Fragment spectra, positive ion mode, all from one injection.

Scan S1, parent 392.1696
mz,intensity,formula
121.065,103,C8H9O+
137.059,631,C8H9O2+
149.023,320,C8H5O3+
189.091,328,C12H13O2+
191.070,117,C11H11O3+
201.091,113,C13H13O2+
219.101,999,C13H15O3+
220.105,236,
249.091,98,C17H13O2+
256.109,357,C16H16O3+•
277.085,159,C18H13O3+
278.092,83,
285.111,235,C17H17O4+
309.111,369,C19H17O4+ (loss of CH9NO3)
-> Ion C20H26NO7+, likely [M+NH4]+ of C20H22O7; structure open. RT 8.9 min.

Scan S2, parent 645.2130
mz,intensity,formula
97.029,47,C5H5O2+
127.039,48,C6H7O3+
137.060,94,C8H9O2+
151.075,82,C9H11O2+
153.018,999,C7H5O4+
154.022,45,
161.060,34,
163.075,57,C10H11O2+
167.070,200,C9H11O3+
171.029,106,C7H7O5+
189.091,35,
193.086,60,C11H13O3+
223.059,32,
297.059,55,C13H13O8+
-> Tentative composition C32H37O14+. RT 9.1 min.

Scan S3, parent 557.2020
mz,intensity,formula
137.060,371,C8H9O2+
151.076,51,C9H11O2+
153.018,423,C7H5O4+
155.070,59,C8H11O3+
163.075,51,C10H11O2+
165.055,140,C9H9O3+
167.070,301,C9H11O3+
179.070,149,C10H11O3+
180.078,147,C10H12O3+•
181.049,999,C9H9O4+
182.052,58,
197.081,87,C10H13O4+
211.076,53,C14H11O2+
331.116,853,C18H19O6+
-> Tentative composition C29H33O11+. RT 9.1 min.

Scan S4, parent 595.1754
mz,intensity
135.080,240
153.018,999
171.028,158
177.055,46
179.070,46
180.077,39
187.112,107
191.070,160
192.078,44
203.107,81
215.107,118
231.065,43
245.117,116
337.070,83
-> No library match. Ranked ion formulas (unconfirmed): C26H31N2O14+ (score 0.10, explains 97%); C38H27O7+ (score 0.09, explains 94%). RT 9.2 min.

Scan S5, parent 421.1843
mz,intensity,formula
123.044,299,C7H7O2+
137.060,183,C8H9O2+
151.039,329,C8H7O3+
153.054,370,C8H9O3+
167.070,779,C9H11O3+
178.062,173,C10H10O3+•
181.050,217,C9H9O4+
183.065,999,C9H11O4+
187.075,180,C12H11O2+
193.086,155,C11H13O3+
219.101,291,C13H15O3+
231.101,220,C14H15O3+
249.112,603,C14H17O4+
387.144,186,C21H23O7+ (loss of CH6O)
-> Ion C22H29O8+, likely [M+H]+ of C22H28O8; structure open. RT 9.3 min.
Ranked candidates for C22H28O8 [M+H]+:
- Lyoniresinol, COc1cc(C2c3c(cc(OC)c(O)c3OC)CC(CO)C2CO)cc(OC)c1O 0.21
- COc1cc(CC2COC(c3cc(OC)c(O)c(OC)c3)C2CO)cc(OC)c1O 0.06
- other 0.73

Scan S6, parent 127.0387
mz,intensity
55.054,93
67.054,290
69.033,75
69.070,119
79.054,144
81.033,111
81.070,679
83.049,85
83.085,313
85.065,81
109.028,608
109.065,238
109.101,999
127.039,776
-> Tentative composition C6H7O3+. May be an in-source fragment. RT 9.3 min.

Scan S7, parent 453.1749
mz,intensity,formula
109.028,44,C6H5O2+
127.039,44,C6H7O3+
153.018,999,C7H5O4+
155.070,51,C8H11O3+
167.070,213,C9H11O3+
177.054,35,
181.050,115,C9H9O4+
181.086,33,
191.071,26,
209.080,87,C11H13O4+
217.086,94,C13H13O3+
243.101,31,
316.132,26,
366.057,27,
-> Tentative composition C22H29O10+. RT 9.3 min.

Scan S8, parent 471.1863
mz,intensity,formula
79.909,29,
85.028,25,
97.028,34,
109.028,57,C6H5O2+
127.039,384,C6H7O3+
153.018,999,C7H5O4+
157.825,25,
167.070,105,C9H11O3+
171.029,54,C7H7O5+
181.050,31,
182.973,29,
274.839,24,
317.049,27,
-> Tentative composition C22H31O11+. RT 9.3 min.

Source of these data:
The study covers: Bacteria, Fungi
Instrument: Q Exactive Plus
This injection: extract: 50% methanol soak; material: wood shavings extract; method: reverse phase LC-MS/MS, Q Exactive Plus
Dataset: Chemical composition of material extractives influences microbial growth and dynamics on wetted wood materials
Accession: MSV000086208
